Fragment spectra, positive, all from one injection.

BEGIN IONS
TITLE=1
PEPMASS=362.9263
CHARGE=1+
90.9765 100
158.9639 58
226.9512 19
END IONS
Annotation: Likely inorganic or metal-containing ion. tR 13.0 min.

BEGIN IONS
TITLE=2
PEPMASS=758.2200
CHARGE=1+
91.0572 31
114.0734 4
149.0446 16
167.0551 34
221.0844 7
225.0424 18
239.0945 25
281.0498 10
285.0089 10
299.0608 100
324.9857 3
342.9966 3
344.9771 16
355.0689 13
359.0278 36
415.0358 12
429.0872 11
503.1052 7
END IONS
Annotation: Likely siloxane background ion. tR 13.0 min.

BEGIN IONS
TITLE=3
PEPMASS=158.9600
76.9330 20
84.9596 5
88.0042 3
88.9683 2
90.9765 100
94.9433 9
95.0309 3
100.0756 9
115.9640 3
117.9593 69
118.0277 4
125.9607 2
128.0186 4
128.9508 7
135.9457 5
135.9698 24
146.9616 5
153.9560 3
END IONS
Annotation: Likely inorganic or metal-containing ion. tR 13.1 min.

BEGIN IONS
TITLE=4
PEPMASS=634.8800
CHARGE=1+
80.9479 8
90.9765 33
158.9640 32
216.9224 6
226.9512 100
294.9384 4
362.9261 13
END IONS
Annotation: Likely inorganic or metal-containing ion. tR 13.1 min.

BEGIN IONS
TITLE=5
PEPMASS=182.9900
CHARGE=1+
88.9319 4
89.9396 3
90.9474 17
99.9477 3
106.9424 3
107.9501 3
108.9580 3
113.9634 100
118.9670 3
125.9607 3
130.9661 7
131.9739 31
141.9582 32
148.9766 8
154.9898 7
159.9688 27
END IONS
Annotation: Likely inorganic or metal-containing ion. tR 13.1 min.

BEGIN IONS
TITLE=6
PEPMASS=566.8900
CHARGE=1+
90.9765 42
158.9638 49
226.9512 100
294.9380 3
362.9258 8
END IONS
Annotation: Likely inorganic or metal-containing ion. tR 13.1 min.

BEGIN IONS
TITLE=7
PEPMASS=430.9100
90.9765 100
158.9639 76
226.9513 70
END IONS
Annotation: Likely inorganic or metal-containing ion. tR 13.0 min.

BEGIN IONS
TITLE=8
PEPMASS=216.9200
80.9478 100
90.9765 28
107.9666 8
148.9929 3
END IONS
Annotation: Likely inorganic or metal-containing ion. tR 13.1 min.
